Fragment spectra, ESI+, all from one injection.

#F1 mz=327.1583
327.1582 438 C20H23O4+ (precursor)
309.2566 455
299.1637 647 C19H23O3+
281.1532 365 C19H21O2+
239.1066 181 C16H15O2+
216.1829 999
215.1797 700
213.1638 99 C16H21+
202.0838 149
201.1634 217
173.1331 71 C13H17+
161.1328 230 C12H17+
159.1171 81 C12H15+
159.0807 195 C11H11O+
149.1322 176 C11H17+
147.1169 383 C11H15+
145.1012 91 C11H13+
133.1015 79 C10H13+
123.0804 74 C8H11O+
121.1011 186 C9H13+
120.0892 78
119.0858 94 C9H11+
109.1012 160 C8H13+
108.0887 76
107.0855 275 C8H11+
105.0701 151 C8H9+
95.0855 267 C7H11+
81.0700 85 C6H9+
Result: Ion formula probably C20H23O4+. A better scan would help confirm this. (p = 0.87). Retention time: 322 s.
Ranked candidates for C20H22O4 [M+H]+: 0.19 triptonolide, CC(C)c1ccc2c(c1O)C(=O)CC1C3=C(CCC21C)C(=O)OC3 | 0.09 CC(C)C1=CC2=CC3OC(=O)C4(C)CCC=C(C2=C(O)C1=O)C34C | 0.07 CC(C)c1cc2c(cc1O)C1(C)CCCC3(C)C(=O)OC(=C31)C2=O | 0.04 Triptoquinonide, CC(C)C1=CC(=O)C2=C(CCC3C4=C(CCC23C)C(=O)OC4)C1=O | 0.61 other

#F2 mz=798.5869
392.2882 105
391.2847 999 C24H39O4+
374.2776 91
373.2740 835 C24H37O3+
356.2678 51
355.2636 526 C24H35O2+
337.2526 145 C24H33O+
327.2716 23
319.2431 42 C24H31+
310.2594 52
309.2574 576 C23H33+
245.1548 28
215.1798 44 C16H23+
213.1648 21
201.1643 24
199.1479 24
149.1326 40
145.1010 90 C11H13+
Result: [2M+NH4]+ of C24H38O4; probably 12-Ketolithocholic acid, CC(CCC(=O)O)C1CCC2C3CCC4CC(O)CCC4(C)C3CC(=O)C12C or a near isomer. Class: Steroids and steroid derivatives. Another ion of the same compound would help confirm this. (p = 0.75). Retention time: 325 s.

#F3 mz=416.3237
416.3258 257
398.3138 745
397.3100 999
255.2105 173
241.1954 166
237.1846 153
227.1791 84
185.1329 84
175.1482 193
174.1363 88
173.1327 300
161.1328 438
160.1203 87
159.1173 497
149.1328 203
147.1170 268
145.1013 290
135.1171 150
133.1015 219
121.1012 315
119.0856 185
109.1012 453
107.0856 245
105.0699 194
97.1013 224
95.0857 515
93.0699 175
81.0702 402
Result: Composition C27H43O3+; not identified further. Class: Steroids and steroid derivatives. What was isolated is the M+1 isotope of that ion. (p = 0.98). Retention time: 327 s.

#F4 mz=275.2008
275.2003 999 C18H27O2+ (precursor)
257.2276 141
257.1909 205 C18H25O+
256.2631 189
232.1219 857
229.1958 655 C17H25+
223.1159 654
199.1124 144
149.0965 169 C10H13O+
147.1175 169 C11H15+
135.1171 193 C10H15+
121.0643 112 C8H9O+
95.0855 890 C7H11+
88.0757 197
81.0703 179 C6H9+
Result: Composition C18H27O2+; not identified further. A better scan would help confirm this. (p = 0.97). Retention time: 328 s.

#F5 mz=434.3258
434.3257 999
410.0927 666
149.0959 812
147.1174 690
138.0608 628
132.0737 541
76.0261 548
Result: Ion formula probably C26H44NO4+. Retention time: 330 s.

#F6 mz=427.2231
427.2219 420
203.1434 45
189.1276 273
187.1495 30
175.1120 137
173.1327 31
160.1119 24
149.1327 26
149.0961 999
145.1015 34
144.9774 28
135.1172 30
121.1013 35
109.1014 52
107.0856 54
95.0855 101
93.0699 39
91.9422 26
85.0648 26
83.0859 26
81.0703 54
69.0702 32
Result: Tentative formulas, best first: C22H36O6P+ (94% of fragment height). Low-mass fragments fit 149.0961 C10H13O+, 109.1014 C8H13+, 107.0856 C8H11+, 95.0855 C7H11+, 81.0703 C6H9+. Retention time: 332 s.

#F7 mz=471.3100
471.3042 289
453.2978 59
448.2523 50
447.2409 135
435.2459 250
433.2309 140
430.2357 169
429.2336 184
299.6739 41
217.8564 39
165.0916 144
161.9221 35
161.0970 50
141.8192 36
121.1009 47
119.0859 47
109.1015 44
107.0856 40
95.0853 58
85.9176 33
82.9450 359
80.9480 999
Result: Ion formula probably C27H44NaO5+. A better scan would help confirm this. Much of the strong signal is not assigned to this ion. Retention time: 333 s.

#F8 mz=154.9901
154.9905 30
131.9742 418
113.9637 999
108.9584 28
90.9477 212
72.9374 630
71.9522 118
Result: Reads as inorganic or metal-containing ion. (p = 0.80). Retention time: 333 s.

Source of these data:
Source: Rattus norvegicus
MS platform: Q Exactive
Preparation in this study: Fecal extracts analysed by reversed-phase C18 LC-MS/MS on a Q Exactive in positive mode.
Run details: material: feces; setting: chronic disruption of rhythms; treatment: prebiotic diet
Dataset: ONR Primary - Rat - fecal
Accession: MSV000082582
